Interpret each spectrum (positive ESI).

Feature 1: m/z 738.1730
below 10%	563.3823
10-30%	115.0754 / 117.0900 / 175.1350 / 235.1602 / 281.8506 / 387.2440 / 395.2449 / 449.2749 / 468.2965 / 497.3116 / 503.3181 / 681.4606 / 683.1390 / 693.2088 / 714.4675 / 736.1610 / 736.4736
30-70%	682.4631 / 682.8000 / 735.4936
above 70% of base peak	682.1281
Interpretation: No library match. No confident formula. Fragments with one fitting formula: 115.0754 C6H11O2+. Observed at 9.5 min.

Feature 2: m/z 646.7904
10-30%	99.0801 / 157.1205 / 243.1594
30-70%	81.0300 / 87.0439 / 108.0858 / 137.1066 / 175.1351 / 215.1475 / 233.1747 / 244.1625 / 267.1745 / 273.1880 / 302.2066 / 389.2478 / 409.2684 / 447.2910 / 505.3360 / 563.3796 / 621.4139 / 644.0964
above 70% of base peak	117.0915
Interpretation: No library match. No confident formula. Fragments with one fitting formula: 117.0915 C6H13O2+, 87.0439 C4H7O2+. Observed at 9.4 min.

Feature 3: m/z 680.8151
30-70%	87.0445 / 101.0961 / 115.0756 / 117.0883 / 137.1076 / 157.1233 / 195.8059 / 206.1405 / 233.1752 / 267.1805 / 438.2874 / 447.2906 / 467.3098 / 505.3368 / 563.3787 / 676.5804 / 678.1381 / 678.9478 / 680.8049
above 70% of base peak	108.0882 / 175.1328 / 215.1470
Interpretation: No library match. No confident formula. Fragments with one fitting formula: 137.1076 C8H13N2+, 115.0756 C6H11O2+, 101.0961 C6H13O+. Observed at 9.5 min.

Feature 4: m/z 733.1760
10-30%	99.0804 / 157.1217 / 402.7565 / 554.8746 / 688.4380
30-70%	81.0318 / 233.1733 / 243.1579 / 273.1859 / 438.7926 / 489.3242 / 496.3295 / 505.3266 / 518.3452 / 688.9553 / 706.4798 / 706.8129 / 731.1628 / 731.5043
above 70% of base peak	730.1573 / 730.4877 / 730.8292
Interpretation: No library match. No confident formula. Observed at 10.1 min.

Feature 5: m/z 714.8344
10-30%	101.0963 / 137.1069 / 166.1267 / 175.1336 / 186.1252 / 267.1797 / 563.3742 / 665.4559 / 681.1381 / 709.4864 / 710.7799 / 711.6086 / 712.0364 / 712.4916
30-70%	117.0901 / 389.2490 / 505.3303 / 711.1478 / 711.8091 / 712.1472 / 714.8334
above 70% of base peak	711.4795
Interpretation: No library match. No confident formula. Fragments with one fitting formula: 137.1069 C8H13N2+, 101.0963 C6H13O+. Observed at 9.6 min.

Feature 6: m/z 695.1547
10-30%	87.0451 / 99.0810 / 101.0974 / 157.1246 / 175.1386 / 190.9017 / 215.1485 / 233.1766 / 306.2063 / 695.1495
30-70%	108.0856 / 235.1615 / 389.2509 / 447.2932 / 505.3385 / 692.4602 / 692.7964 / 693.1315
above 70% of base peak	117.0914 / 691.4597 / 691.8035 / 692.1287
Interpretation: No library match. No confident formula. Fragments with one fitting formula: 117.0914 C6H13O2+, 99.0810 C6H11O+. Observed at 9.4 min.

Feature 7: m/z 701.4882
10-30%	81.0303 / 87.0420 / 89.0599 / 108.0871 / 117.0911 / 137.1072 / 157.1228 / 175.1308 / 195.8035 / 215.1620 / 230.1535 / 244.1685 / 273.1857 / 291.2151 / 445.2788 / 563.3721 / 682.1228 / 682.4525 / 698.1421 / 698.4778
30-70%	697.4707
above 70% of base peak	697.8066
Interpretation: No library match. No confident formula. Fragments with one fitting formula: 157.1228 C9H17O2+, 117.0911 C6H13O2+, 89.0599 C4H9O2+. Observed at 9.5 min.
